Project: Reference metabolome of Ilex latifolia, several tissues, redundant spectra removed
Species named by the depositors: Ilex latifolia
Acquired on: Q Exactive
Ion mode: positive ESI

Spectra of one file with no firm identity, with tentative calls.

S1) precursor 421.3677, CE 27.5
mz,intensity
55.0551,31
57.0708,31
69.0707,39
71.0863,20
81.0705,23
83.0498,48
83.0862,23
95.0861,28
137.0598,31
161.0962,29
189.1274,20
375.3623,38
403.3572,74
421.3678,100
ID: Mass differences fit H2O to 403.3572, CH2O2 to 375.3623. Fragment formulas: 403.3572 C27H47O2+, 375.3623 C26H47O+, 83.0498 C5H7O+, 69.0707 C5H9+. Likely formula C27H48O3 ([M+H]+, ion C27H49O3+). (p = 0.71)

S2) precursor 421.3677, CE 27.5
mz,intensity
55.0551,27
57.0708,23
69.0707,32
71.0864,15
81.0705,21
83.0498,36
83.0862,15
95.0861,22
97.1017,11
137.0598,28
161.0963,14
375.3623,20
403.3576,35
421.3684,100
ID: Mass differences fit H2O to 403.3576, CH2O2 to 375.3623. Peaks explained: 403.3576 C27H47O2+, 83.0498 C5H7O+. Likely formula C27H48O3 ([M+H]+, ion C27H49O3+). (p = 0.71)

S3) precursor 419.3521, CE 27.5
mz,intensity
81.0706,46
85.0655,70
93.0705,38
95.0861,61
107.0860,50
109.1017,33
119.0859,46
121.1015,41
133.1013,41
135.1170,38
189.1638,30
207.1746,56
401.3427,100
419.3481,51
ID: Mass differences fit H2O to 401.3427. Low-mass fragments fit 135.1170 C10H15+, 133.1013 C10H13+, 121.1015 C9H13+, 119.0859 C9H11+, 109.1017 C8H13+, 107.0860 C8H11+, 95.0861 C7H11+, 93.0705 C7H9+.

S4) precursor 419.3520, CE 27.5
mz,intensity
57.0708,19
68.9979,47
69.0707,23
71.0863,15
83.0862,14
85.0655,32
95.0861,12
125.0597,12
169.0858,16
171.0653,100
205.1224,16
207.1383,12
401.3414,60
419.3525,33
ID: Mass differences fit H2O to 401.3414. Assigned ions: 401.3414 C27H45O2+, 68.9979 C3HO2+. Composition C27H47O3+; not identified further. (p = 0.97)

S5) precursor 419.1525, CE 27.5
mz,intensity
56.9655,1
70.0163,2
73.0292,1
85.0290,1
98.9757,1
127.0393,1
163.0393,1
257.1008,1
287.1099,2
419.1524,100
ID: Mass differences fit C5H8O4 to 287.1099, C6H10O5 to 257.1008. Fragment formulas: 287.1099 C11H20NaO7+, 257.1008 C10H18NaO6+, 85.0290 C4H5O2+, 73.0292 C3H5O2+. Tentative composition C16H28NaO11+. (p = 0.71)

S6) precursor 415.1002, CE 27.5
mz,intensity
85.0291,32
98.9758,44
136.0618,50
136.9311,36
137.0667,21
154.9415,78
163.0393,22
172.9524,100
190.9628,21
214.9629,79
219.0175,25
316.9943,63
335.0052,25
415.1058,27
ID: Low-mass fragments fit 136.0618 C5H6N5+, 85.0291 C4H5O2+.

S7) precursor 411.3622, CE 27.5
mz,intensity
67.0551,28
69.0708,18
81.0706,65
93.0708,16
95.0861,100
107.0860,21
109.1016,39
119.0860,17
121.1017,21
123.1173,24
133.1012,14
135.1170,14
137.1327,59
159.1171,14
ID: Likely formula C29H46O ([M+H]+, ion C29H47O+). Class: Steroids and steroid derivatives. (p = 0.84)

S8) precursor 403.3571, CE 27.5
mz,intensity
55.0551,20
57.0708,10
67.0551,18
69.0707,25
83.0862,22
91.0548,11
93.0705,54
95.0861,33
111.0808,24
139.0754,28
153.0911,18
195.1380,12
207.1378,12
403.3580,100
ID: Fragments: 139.0754 C8H11O2+, 111.0808 C7H11O+, 95.0861 C7H11+, 93.0705 C7H9+, 83.0862 C6H11+, 69.0707 C5H9+. Tentative composition C27H47O2+. (p = 0.89)

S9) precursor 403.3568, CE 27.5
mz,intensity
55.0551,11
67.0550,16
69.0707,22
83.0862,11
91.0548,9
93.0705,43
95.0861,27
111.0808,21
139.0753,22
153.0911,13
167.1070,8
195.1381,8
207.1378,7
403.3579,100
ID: Peaks explained: 139.0753 C8H11O2+, 95.0861 C7H11+, 93.0705 C7H9+, 69.0707 C5H9+. Tentative composition C27H47O2+. (p = 0.89)

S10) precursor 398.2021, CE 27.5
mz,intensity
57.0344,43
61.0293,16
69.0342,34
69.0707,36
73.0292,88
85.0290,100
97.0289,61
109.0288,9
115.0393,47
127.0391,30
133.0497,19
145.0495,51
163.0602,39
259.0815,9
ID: Fragments: 145.0495 C6H9O4+, 97.0289 C5H5O2+, 85.0290 C4H5O2+, 73.0292 C3H5O2+. [M+NH4]+ of C16H28O10; a weak lead is C=C(C)CCOC1OC(COC2OCC(O)C(O)C2O)C(O)C(O)C1O or something close to it. Class: Fatty Acyls. (p = 0.52)

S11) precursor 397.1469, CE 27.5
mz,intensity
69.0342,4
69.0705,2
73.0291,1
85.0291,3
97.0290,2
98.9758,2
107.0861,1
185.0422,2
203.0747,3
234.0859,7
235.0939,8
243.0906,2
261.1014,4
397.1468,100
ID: Mass differences fit C6H10O5 to 235.0939. Main product ions: 235.0939 C11H16NaO4+, 85.0291 C4H5O2+, 69.0342 C4H5O+. Likely formula C17H26O9 ([M+Na]+, ion C17H26NaO9+). (p = 0.81)

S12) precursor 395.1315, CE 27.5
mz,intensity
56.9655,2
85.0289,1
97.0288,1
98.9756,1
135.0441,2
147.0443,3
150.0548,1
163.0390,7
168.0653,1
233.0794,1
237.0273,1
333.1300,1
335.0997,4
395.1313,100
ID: Mass differences fit C6H10O5 to 233.0794. Low-mass fragments fit 150.0548 C8H8NO2+, 97.0288 C5H5O2+, 85.0289 C4H5O2+.

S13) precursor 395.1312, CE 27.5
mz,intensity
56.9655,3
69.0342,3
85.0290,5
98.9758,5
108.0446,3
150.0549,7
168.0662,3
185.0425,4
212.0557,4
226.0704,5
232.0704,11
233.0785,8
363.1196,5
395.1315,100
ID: Mass differences fit C6H10O5 to 233.0785. Low-mass fragments fit 168.0662 C8H10NO3+, 150.0549 C8H8NO2+, 108.0446 C6H6NO+, 85.0290 C4H5O2+.

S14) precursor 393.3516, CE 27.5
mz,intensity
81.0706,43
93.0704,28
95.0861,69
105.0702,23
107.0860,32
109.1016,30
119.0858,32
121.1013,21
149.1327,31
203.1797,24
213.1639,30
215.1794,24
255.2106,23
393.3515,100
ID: Peaks explained: 119.0858 C9H11+, 107.0860 C8H11+, 95.0861 C7H11+, 81.0706 C6H9+. Tentative composition C29H45+. (p = 0.86)

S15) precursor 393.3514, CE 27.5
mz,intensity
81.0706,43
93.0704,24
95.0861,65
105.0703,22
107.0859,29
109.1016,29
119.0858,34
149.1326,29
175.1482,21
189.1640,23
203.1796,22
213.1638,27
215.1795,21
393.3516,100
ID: Fragment formulas: 149.1326 C11H17+, 119.0858 C9H11+, 95.0861 C7H11+, 81.0706 C6H9+. Tentative composition C29H45+. (p = 0.86)

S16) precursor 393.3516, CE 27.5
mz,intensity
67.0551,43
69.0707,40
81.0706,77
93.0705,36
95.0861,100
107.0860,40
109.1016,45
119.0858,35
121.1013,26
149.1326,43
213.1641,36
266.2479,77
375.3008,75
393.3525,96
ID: Tentative composition C29H45+. (p = 0.86)

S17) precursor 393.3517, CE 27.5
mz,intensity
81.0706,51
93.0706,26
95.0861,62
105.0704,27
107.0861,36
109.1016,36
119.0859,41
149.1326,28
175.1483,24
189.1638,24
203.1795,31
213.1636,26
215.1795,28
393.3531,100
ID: Main product ions: 95.0861 C7H11+, 81.0706 C6H9+. Tentative composition C29H45+. (p = 0.86)

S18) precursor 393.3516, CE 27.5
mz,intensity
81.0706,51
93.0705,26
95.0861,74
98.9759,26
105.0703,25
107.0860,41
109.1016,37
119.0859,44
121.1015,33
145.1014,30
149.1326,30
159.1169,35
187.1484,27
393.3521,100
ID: Assigned ions: 119.0859 C9H11+, 107.0860 C8H11+, 95.0861 C7H11+, 81.0706 C6H9+. Tentative composition C29H45+. (p = 0.74)

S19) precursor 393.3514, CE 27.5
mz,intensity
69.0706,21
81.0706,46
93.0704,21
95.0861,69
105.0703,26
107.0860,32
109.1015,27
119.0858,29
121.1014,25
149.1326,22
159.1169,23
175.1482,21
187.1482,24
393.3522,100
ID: Tentative composition C29H45+. (p = 0.86)

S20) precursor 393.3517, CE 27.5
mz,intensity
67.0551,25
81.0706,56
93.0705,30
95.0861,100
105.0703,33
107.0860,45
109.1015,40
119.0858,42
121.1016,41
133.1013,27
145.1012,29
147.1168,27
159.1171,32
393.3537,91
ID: Main product ions: 95.0861 C7H11+, 81.0706 C6H9+. Tentative composition C29H45+. (p = 0.86)

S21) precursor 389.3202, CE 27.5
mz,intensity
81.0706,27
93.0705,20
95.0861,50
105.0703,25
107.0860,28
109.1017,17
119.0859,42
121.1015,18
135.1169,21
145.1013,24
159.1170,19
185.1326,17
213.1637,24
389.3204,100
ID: Ranked ion formulas (unconfirmed): C29H41+ (94% of fragment height). If C29H41+: fragments: 119.0859 C9H11+, 107.0860 C8H11+, 95.0861 C7H11+, 81.0706 C6H9+.

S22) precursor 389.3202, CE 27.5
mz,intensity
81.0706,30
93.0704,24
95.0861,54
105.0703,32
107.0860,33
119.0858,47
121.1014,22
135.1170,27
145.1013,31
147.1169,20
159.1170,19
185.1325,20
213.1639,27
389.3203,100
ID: Ranked ion formulas (unconfirmed): C29H41+ (94% of fragment height). If C29H41+: peaks explained: 119.0858 C9H11+, 95.0861 C7H11+.

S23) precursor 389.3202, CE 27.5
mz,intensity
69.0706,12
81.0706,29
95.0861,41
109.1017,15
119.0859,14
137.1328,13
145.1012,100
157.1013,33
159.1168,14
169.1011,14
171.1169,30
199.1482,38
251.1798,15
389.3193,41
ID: Ranked ion formulas (unconfirmed): C29H41+ (86% of fragment height). If C29H41+: fragment formulas: 199.1482 C15H19+, 157.1013 C12H13+, 145.1012 C11H13+, 95.0861 C7H11+.

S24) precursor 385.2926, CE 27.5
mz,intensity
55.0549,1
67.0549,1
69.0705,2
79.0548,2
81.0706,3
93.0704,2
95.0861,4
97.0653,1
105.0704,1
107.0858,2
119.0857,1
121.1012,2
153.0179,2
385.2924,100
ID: Low-mass fragments fit 121.1012 C9H13+, 107.0858 C8H11+, 105.0704 C8H9+, 97.0653 C6H9O+, 95.0861 C7H11+, 93.0704 C7H9+, 79.0548 C6H7+, 69.0705 C5H9+.

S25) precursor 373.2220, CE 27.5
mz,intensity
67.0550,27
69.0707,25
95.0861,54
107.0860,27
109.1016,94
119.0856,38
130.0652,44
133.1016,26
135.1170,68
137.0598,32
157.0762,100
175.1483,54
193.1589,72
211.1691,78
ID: Mass differences fit C6H10O5 to 211.1691, C6H12O6 to 193.1589. Low-mass fragments fit 157.0762 C10H9N2+, 135.1170 C10H15+, 133.1016 C10H13+, 130.0652 C9H8N+, 119.0856 C9H11+, 109.1016 C8H13+, 107.0860 C8H11+, 95.0861 C7H11+.

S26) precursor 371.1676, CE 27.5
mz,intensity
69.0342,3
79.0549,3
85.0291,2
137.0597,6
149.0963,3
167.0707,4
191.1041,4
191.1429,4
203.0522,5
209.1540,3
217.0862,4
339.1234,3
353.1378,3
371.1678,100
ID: Mass differences fit C6H12O6 to 191.1041. Assigned ions: 217.0862 C13H13O3+, 203.0522 C6H12NaO6+, 137.0597 C8H9O2+. Tentative composition C16H28NaO8+. (p = 0.60)

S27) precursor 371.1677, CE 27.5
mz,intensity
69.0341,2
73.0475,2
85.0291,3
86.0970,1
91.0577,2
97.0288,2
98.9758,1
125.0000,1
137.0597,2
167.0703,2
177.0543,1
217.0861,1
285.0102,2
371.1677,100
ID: Low-mass fragments fit 97.0288 C5H5O2+, 86.0970 C5H12N+.

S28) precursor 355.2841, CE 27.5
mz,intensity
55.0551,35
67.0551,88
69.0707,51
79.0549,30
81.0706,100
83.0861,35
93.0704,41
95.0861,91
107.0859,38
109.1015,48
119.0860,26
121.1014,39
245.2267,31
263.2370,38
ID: Main product ions: 95.0861 C7H11+, 81.0706 C6H9+. Composition C21H39O4+; not identified further. (p = 1.00)

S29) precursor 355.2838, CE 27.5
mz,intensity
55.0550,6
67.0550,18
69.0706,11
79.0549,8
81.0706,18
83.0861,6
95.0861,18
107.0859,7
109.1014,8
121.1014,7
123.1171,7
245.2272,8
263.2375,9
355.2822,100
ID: Low-mass fragments fit 123.1171 C9H15+, 121.1014 C9H13+, 109.1014 C8H13+, 107.0859 C8H11+, 95.0861 C7H11+, 83.0861 C6H11+.
